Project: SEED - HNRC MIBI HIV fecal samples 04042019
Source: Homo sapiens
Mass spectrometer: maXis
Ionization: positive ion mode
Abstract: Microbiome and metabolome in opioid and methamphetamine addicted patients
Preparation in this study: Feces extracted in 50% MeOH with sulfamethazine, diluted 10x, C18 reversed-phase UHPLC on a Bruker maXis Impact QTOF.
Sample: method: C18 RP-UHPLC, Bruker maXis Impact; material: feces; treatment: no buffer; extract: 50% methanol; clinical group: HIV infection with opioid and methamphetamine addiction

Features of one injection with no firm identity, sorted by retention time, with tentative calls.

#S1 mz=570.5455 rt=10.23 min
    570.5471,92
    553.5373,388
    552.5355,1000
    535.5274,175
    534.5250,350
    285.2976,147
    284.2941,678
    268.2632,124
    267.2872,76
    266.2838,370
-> Ion formula C35H72NO4+; adduct and structure open. This scan alone may not settle the call.

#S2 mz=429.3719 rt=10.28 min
    429.3737,64 (C29H49O2+ precursor)
    205.1211,136 (C13H17O2+)
    191.1060,93 (C12H15O2+)
    177.0897,98 (C11H13O2+)
    166.0937,127
    165.0897,1000 (C10H13O2+)
    164.0816,197 (C10H12O2+•)
    163.1107,90 (C11H15O+)
    149.0959,63 (C10H13O+)
    137.0942,53 (C9H13O+)
-> Ion C29H49O2+, likely [M+H]+ of C29H48O2; structure open. Class: Prenol lipids.
Structure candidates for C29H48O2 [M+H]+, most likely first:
  30% C=C(C)CCCC(C)CCCC(C)CCCC1(C)CCc2c(C)c(O)c(C)c(C)c2O1
  3% C=C(C)C(CCC(C)CCCC(C)C)CCC1(C)CCc2c(C)c(O)c(C)c(C)c2O1
  67% other

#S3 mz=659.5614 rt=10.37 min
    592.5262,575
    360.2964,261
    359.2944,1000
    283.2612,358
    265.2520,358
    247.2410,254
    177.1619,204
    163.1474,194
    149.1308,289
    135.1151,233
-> Ion C42H75O5+, likely [M+H]+ of C42H74O5; structure open.

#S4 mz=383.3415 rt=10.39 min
    383.3413,1000 (C26H43N2+ precursor)
    369.3200,22
    368.3170,82 (C25H40N2+•)
    213.1375,42 (C14H17N2+)
    200.1311,58
    199.1207,42 (C13H15N2+)
    188.1256,77
    187.1220,751 (C12H15N2+)
    186.1149,62
    174.1128,29
-> Ion formula probably C26H43N2+.

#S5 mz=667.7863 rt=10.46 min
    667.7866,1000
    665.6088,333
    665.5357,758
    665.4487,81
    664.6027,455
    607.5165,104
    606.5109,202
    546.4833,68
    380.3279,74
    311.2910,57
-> Reads as inorganic or metal-containing ion. This scan alone may not settle the call.

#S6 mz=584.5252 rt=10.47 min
    566.5176,205
    526.5082,77
    525.5062,335
    524.5029,1000
    506.4937,181
    272.2569,207 (C16H34NO2+)
    271.2834,136
    270.2781,607 (C17H36NO+)
    253.2706,96
    252.2681,538 (C17H34N+)
-> Ion C35H70NO5+, likely [M+H]+ of C35H69NO5; structure open.

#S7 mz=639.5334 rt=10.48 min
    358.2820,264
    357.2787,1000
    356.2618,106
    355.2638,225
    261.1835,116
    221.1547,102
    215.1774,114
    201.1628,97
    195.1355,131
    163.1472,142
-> Ion formula probably C42H71O4+.

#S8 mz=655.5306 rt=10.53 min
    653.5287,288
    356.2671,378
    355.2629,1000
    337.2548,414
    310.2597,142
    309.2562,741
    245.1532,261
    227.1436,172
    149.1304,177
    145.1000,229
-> Ion formula C42H71O5+; adduct and structure open. This scan alone may not settle the call.

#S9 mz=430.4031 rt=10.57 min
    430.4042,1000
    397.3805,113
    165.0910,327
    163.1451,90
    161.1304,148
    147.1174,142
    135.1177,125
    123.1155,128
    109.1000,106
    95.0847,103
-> Low-mass fragments fit 161.1304 C12H17+, 123.1155 C9H15+, 109.1000 C8H13+, 95.0847 C7H11+. No confident formula. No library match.

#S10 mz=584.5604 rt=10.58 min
    567.5533,455
    566.5497,1000
    549.5464,138
    548.5417,358
    524.5010,102 (C33H66NO3+ (loss of C3H8O))
    299.3124,179
    298.3098,792 (C19H40NO+)
    281.3028,103
    280.2990,486 (C19H38N+)
    268.2632,171
-> Ion formula C36H74NO4+; adduct and structure open. This scan alone may not settle the call.

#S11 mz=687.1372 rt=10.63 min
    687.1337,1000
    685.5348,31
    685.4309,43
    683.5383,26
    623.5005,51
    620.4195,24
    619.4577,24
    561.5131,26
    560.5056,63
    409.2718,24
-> Reads as inorganic or metal-containing ion. This scan alone may not settle the call.

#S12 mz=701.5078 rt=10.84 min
    701.5092,1000 (C44H70NaO5+ precursor)
    698.6102,66
    680.5942,64
    525.3445,30
    496.3286,41
    438.7808,27
    420.2571,113
    419.2532,379
    389.2462,47 (C27H33O2+)
    327.2295,38 (C22H31O2+)
-> Ion formula probably C44H70NaO5+. This scan alone may not settle the call.

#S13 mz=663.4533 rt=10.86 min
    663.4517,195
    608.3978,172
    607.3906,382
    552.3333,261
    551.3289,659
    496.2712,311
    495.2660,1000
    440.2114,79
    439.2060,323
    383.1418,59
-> Ion formula C42H64O4P+; adduct and structure open. This scan alone may not settle the call.

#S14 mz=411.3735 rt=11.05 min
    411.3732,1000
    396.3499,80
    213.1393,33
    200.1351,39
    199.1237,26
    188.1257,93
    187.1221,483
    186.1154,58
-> Formula candidates: C28H47N2+, score 0.31. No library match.

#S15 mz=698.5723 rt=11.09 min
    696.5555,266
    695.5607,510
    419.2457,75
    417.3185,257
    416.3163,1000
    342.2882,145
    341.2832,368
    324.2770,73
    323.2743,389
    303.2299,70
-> No confident formula. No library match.
